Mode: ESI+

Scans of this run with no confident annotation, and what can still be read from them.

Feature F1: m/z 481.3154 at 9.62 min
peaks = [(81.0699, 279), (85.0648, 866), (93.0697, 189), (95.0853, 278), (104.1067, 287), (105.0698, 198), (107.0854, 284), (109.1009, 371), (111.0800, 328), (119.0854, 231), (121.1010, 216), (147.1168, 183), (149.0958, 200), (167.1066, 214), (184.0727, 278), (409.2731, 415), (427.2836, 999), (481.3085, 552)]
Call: Precursor loses 3 H2O to 427.2836. Small ions: 167.1066 C10H15O2+, 149.0958 C10H13O+, 147.1168 C11H15+, 119.0854 C9H11+, 111.0800 C7H11O+, 109.1009 C8H13+, 107.0854 C8H11+, 105.0698 C8H9+, 104.1067 C5H14NO+, 95.0853 C7H11+, 93.0697 C7H9+, 85.0648 C5H9O+, 81.0699 C6H9+. Commonly read as 104.1067 (choline), though other structures fit. Formula: undetermined. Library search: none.

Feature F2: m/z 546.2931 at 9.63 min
peaks = [(81.0699, 71, "C6H9+"), (83.0854, 33), (85.0647, 34), (85.1011, 62, "C6H13+"), (93.0698, 31), (95.0853, 153, "C7H11+"), (97.1011, 51, "C7H13+"), (109.1009, 131, "C8H13+"), (111.1167, 43, "C8H15+"), (123.1167, 70, "C9H15+"), (127.0753, 23), (211.2052, 303, "C14H27O+"), (229.2150, 39), (285.2414, 999, "C17H33O3+"), (303.2519, 126, "C17H35O4+"), (466.3145, 31), (479.3012, 24), (546.2976, 40, "C23H48NO11S+ precursor")]
Call: A weak lead: SQMG 14:0, C23H44O11S, [M+NH4]+.

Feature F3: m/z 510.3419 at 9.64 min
peaks = [(83.0490, 39), (93.0697, 40), (95.0852, 55, "C7H11+"), (104.1068, 356, "C5H14NO+"), (105.0695, 35), (107.0853, 60, "C8H11+"), (109.1011, 54, "C8H13+"), (119.0855, 35), (124.1119, 999, "C8H14N+"), (132.1017, 70, "C6H14NO2+"), (133.1010, 36), (145.1009, 44), (147.1168, 37), (159.1166, 38), (203.1432, 35), (412.3203, 372, "C27H42NO2+"), (430.3306, 122, "C27H44NO3+"), (510.3449, 268, "C28H48NO7+ precursor")]
Call: [M+H]+ of C28H47NO7; probably LDGCC 18:4, CCC=CCC=CCC=CCC=CCCCCC(=O)OCC(O)COC(OCC[N+](C)(C)C)C(=O)[O-] or a near isomer.

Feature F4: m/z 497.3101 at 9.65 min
peaks = [(81.0698, 136, "C6H9+"), (83.0492, 108, "C5H7O+"), (85.0646, 77, "C5H9O+"), (93.0697, 121, "C7H9+"), (95.0489, 171, "C6H7O+"), (95.0854, 112, "C7H11+"), (107.0854, 161, "C8H11+"), (109.0646, 126, "C7H9O+"), (109.1010, 999, "C8H13+"), (121.1010, 98), (123.1163, 100, "C9H15+"), (135.0801, 95, "C9H11O+"), (145.1007, 91), (151.1117, 123, "C10H15O+"), (155.0699, 140, "C8H11O3+"), (159.1168, 114, "C12H15+"), (193.1585, 116, "C13H21O+"), (205.1216, 75, "C13H17O2+")]
Call: Likely formula C27H44O8 ([M+H]+, ion C27H45O8+).

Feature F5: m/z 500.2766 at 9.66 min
peaks = [(81.0699, 110, "C6H9+"), (83.0490, 130, "C5H7O+"), (91.0541, 120, "C7H7+"), (93.0697, 144, "C7H9+"), (95.0854, 143, "C7H11+"), (97.0647, 122, "C6H9O+"), (107.0853, 118, "C8H11+"), (109.1010, 101, "C8H13+"), (119.0851, 137, "C9H11+"), (121.1011, 119), (125.0594, 169, "C7H9O2+"), (137.0960, 154, "C9H13O+"), (143.0701, 999, "C7H11O3+"), (145.1009, 137), (239.1420, 108, "C17H19O+"), (291.2312, 176, "C19H31O2+"), (359.2576, 286, "C23H35O3+"), (433.2943, 562)]
Call: Ion formula probably C25H43NO7P+.

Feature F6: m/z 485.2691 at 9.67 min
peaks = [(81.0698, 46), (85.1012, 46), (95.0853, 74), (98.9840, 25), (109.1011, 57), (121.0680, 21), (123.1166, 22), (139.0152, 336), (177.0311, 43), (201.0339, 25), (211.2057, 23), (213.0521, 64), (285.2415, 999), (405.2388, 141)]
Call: Small ions: 109.1011 C8H13+, 95.0853 C7H11+. Formula: undetermined. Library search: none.

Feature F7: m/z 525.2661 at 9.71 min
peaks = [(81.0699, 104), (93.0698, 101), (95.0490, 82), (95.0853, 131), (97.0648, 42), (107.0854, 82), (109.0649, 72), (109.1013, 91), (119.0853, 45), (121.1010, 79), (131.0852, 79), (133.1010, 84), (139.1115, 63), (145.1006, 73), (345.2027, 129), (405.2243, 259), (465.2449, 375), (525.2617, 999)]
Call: Precursor loses C2H4O2 to 465.2449, C6H12O6 to 345.2027. Small ions: 139.1115 C9H15O+, 131.0852 C10H11+, 119.0853 C9H11+, 109.1013 C8H13+, 109.0649 C7H9O+, 107.0854 C8H11+, 97.0648 C6H9O+, 95.0853 C7H11+, 95.0490 C6H7O+, 93.0698 C7H9+, 81.0699 C6H9+. Formula: undetermined. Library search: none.

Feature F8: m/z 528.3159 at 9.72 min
peaks = [(81.0699, 310, "C6H9+"), (91.0540, 357, "C7H7+"), (93.0697, 417, "C7H9+"), (95.0854, 358, "C7H11+"), (105.0697, 440, "C8H9+"), (119.0853, 449, "C9H11+"), (121.1009, 398), (131.0853, 559, "C10H11+"), (133.1009, 520), (145.1009, 531), (147.1165, 326, "C11H15+"), (159.1165, 475, "C12H15+"), (173.1322, 557, "C13H17+"), (213.1633, 344, "C16H21+"), (215.1791, 999, "C16H23+"), (229.1946, 485, "C17H25+"), (239.1790, 595, "C18H23+"), (257.1893, 546, "C18H25O+")]
Call: Ion formula probably C27H46NO9+.

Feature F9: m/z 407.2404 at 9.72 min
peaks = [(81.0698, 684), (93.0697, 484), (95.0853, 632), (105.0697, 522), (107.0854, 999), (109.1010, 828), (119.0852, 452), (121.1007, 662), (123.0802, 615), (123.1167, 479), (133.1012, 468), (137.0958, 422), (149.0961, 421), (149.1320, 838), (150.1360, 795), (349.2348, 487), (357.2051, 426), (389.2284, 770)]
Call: Precursor loses H2O to 389.2284. Small ions: 149.1320 C11H17+, 149.0961 C10H13O+, 137.0958 C9H13O+, 123.1167 C9H15+, 123.0802 C8H11O+, 119.0852 C9H11+, 109.1010 C8H13+, 107.0854 C8H11+, 105.0697 C8H9+, 95.0853 C7H11+, 93.0697 C7H9+, 81.0698 C6H9+. Tentative formulas, best first: C21H36NaO6+, score 0.38. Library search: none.

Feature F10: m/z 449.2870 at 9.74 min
peaks = [(81.0698, 63, "C6H9+"), (83.0491, 348, "C5H7O+"), (93.0697, 44, "C7H9+"), (95.0853, 81, "C7H11+"), (107.0853, 47, "C8H11+"), (109.1012, 54, "C8H13+"), (119.0852, 60, "C9H11+"), (121.1010, 47), (133.1012, 57), (187.0573, 439, "C6H12NaO5+"), (260.2000, 54), (277.2265, 49), (278.2100, 42), (331.2371, 61), (349.2481, 301), (359.2689, 41), (431.2896, 351), (449.2870, 999, "C24H42NaO6+ precursor")]
Call: Ion formula probably C24H42NaO6+. Another ion of the same compound would help confirm this.

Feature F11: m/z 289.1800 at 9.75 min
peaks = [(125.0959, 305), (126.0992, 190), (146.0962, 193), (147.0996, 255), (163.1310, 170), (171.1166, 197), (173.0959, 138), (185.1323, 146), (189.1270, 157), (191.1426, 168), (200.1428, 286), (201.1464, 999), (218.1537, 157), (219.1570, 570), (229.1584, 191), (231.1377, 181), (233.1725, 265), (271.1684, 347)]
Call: Precursor loses H2O to 271.1684, C2H4O2 to 229.1584. Small ions: 171.1166 C13H15+, 125.0959 C8H13O+. Formula: undetermined. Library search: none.

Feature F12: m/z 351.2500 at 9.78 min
peaks = [(81.0697, 292, "C6H9+"), (93.0697, 231, "C7H9+"), (95.0854, 280, "C7H11+"), (105.0695, 209, "C8H9+"), (107.0851, 265, "C8H11+"), (109.1010, 312, "C8H13+"), (119.0854, 271, "C9H11+"), (121.1010, 291), (133.1006, 199), (135.1164, 193, "C10H15+"), (145.1009, 192), (147.1167, 195, "C11H15+"), (149.0959, 195, "C10H13O+"), (159.1167, 248, "C12H15+"), (161.1320, 197, "C12H17+"), (310.1767, 999), (315.1952, 223), (351.2506, 216, "C21H35O4+ precursor")]
Call: Ion formula probably C21H35O4+.

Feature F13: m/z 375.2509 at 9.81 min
peaks = [(81.0699, 27, "C6H9+"), (93.0698, 28, "C7H9+"), (95.0855, 33, "C7H11+"), (105.0696, 27, "C8H9+"), (107.0854, 31, "C8H11+"), (109.0645, 19, "C7H9O+"), (109.1012, 32, "C8H13+"), (119.0853, 24, "C9H11+"), (121.1010, 19), (133.1009, 27), (145.1012, 23), (157.1011, 21, "C12H13+"), (159.1168, 22, "C12H15+"), (273.1816, 28, "C16H26NaO2+"), (313.2129, 145, "C19H30NaO2+"), (331.2238, 145, "C19H32NaO3+"), (357.2045, 40), (375.2516, 999, "C21H36NaO4+ precursor")]
Call: Ion formula probably C21H36NaO4+. Another ion of the same compound would help confirm this.

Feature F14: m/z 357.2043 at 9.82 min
peaks = [(81.0699, 108, "C6H9+"), (93.0697, 90, "C7H9+"), (95.0853, 122, "C7H11+"), (97.0647, 167, "C6H9O+"), (105.0698, 70, "C8H9+"), (107.0853, 105, "C8H11+"), (109.1009, 89, "C8H13+"), (119.0854, 85, "C9H11+"), (121.1009, 90), (133.1010, 60), (137.0958, 66, "C9H13O+"), (145.1009, 64), (147.1167, 70, "C11H15+"), (159.1164, 71, "C12H15+"), (321.2426, 70), (339.1945, 137), (339.2323, 150), (357.2033, 999, "C20H30NaO4+ precursor")]
Call: Ion formula probably C20H30NaO4+.

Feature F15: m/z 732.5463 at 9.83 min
peaks = [(87.0440, 27), (97.0644, 33), (99.0802, 62, "C6H11O+"), (101.0959, 40, "C6H13O+"), (115.0752, 159, "C6H11O2+"), (117.0908, 999, "C6H13O2+"), (157.1217, 23), (175.1324, 391, "C9H19O3+"), (184.0726, 42), (233.1745, 153, "C12H25O4+"), (270.3150, 45, "C18H40N+"), (291.2148, 41), (447.3459, 62)]
Call: Likely PPG (12), CC(O)COC(C)COC(C)COC(C)COC(C)COC(C)COC(C)COC(C)COC(C)COC(C)COC(C)COC(C)CO (C36H74O13, [M+NH4]+).
Ranked candidates for C36H74O13 [M+NH4]+: PPG (12), CC(O)COC(C)COC(C)COC(C)COC(C)COC(C)COC(C)COC(C)COC(C)COC(C)COC(C)COC(C)CO: 0.89; none of these: 0.11

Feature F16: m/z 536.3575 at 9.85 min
peaks = [(86.0964, 42, "C5H12N+"), (104.1068, 999, "C5H14NO+"), (132.1017, 224, "C6H14NO2+"), (178.1070, 65, "C7H16NO4+"), (536.3574, 672, "C30H50NO7+ precursor")]
Call: Ion formula C30H50NO7+; adduct and structure open. This scan alone may not settle the call.

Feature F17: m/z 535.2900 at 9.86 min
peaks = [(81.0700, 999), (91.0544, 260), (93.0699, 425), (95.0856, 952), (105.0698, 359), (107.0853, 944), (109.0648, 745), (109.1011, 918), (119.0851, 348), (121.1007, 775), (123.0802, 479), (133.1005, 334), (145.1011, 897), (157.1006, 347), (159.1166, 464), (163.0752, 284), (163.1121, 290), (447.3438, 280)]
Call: Tentative formulas, best first: C29H43O9+, score 0.83. Under C29H43O9+: peaks explained: 163.1121 C11H15O+, 163.0752 C10H11O2+, 159.1166 C12H15+, 157.1006 C12H13+, 123.0802 C8H11O+, 119.0851 C9H11+, 109.1011 C8H13+, 109.0648 C7H9O+, 107.0853 C8H11+, 105.0698 C8H9+, 95.0856 C7H11+, 93.0699 C7H9+, 91.0544 C7H7+, 81.0700 C6H9+. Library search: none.

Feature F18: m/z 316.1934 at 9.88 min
peaks = [(93.0698, 46, "C7H9+"), (95.0853, 44, "C7H11+"), (105.0333, 202, "C7H5O+"), (106.0366, 138), (107.0854, 40), (127.0574, 62, "C7H11S+"), (135.1164, 92, "C10H15+"), (138.1274, 278, "C9H16N+"), (149.0594, 999, "C9H9O2+"), (150.0628, 935), (157.1042, 40, "C9H17S+"), (169.1042, 660, "C10H17S+"), (186.1305, 196, "C10H20NS+"), (215.1096, 748, "C11H19O2S+"), (232.1362, 405, "C11H22NO2S+"), (270.1885, 115, "C15H28NOS+"), (298.1854, 41), (316.1947, 90, "C16H30NO3S+ precursor")]
Call: Likely formula C16H29NO3S ([M+H]+, ion C16H30NO3S+). This scan alone may not settle the call.

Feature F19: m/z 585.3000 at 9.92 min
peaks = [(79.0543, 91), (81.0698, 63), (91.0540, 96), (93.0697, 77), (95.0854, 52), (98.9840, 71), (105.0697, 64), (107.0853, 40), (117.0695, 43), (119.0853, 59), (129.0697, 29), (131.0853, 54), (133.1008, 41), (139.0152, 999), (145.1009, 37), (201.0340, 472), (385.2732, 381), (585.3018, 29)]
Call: Small ions: 131.0853 C10H11+, 119.0853 C9H11+, 105.0697 C8H9+, 95.0854 C7H11+, 93.0697 C7H9+, 91.0540 C7H7+, 81.0698 C6H9+, 79.0543 C6H7+. Formula: undetermined. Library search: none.

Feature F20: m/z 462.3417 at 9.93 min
peaks = [(86.0963, 34), (104.1068, 991, "C5H14NO+"), (132.1016, 199, "C6H14NO2+"), (462.3416, 999, "C24H48NO7+ precursor")]
Call: [M+H]+ of C24H47NO7; a weak lead is LDGCC 14:0, CCCCCCCCCCCCCC(=O)OCC(O)COC(OCC[N+](C)(C)C)C(=O)[O-] or something close to it.
Ranked candidates for C24H47NO7 [M+H]+: LDGCC 14:0, CCCCCCCCCCCCCC(=O)OCC(O)COC(OCC[N+](C)(C)C)C(=O)[O-]: 0.63; none of these: 0.37

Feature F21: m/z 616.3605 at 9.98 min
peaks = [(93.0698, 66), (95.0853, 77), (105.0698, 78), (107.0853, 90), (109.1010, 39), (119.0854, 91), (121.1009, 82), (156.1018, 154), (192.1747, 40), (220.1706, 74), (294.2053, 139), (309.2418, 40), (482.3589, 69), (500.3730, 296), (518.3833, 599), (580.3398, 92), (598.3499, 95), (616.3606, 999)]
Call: Precursor loses H2O to 598.3499, 2 H2O to 580.3398, H3PO4 to 518.3833. Small ions: 156.1018 C8H14NO2+, 119.0854 C9H11+, 109.1010 C8H13+, 107.0853 C8H11+, 105.0698 C8H9+, 95.0853 C7H11+, 93.0698 C7H9+. Tentative formulas, best first: C33H55KNO7+, score 0.08. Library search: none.

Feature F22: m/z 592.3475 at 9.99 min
peaks = [(79.0541, 32), (81.0699, 36), (91.0539, 32), (93.0699, 29), (95.0850, 32), (98.0599, 71, "C5H8NO+"), (102.0547, 65, "C4H8NO2+"), (116.0704, 144, "C5H10NO2+"), (130.0496, 605, "C5H8NO3+"), (134.0809, 350, "C5H12NO3+"), (144.0652, 999, "C6H10NO3+"), (162.0755, 50, "C6H12NO4+"), (172.0597, 30), (190.0705, 890, "C7H12NO5+"), (282.1176, 71, "C10H20NO8+"), (334.2400, 70), (352.2502, 49), (592.3480, 328, "C32H50NO9+ precursor")]
Call: Ion formula probably C32H50NO9+. This scan alone may not settle the call.

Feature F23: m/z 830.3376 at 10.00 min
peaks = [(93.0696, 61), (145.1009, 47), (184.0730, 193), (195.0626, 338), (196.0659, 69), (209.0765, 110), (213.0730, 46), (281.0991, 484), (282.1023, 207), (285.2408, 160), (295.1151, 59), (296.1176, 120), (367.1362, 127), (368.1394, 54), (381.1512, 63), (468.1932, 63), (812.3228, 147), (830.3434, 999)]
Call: Small ions: 93.0696 C7H9+. Formula: undetermined. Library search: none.

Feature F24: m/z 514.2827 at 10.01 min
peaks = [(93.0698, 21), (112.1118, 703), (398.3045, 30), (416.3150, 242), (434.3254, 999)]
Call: Precursor loses SO3 to 434.3254. Tentative formulas, best first: C26H44NO7S+, score 0.88. Under C26H44NO7S+: main product ions: 434.3254 C26H44NO4+, 416.3150 C26H42NO3+, 112.1118 C7H14N+. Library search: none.

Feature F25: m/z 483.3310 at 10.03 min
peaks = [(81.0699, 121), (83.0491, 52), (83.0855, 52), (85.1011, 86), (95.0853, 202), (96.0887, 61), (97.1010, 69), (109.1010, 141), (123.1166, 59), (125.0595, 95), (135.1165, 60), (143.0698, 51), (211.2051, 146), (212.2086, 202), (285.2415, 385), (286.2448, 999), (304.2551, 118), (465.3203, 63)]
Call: Ion formula C27H47O7+; adduct and structure open. This scan alone may not settle the call. Some main peaks are unassigned, so the spectrum may be mixed.
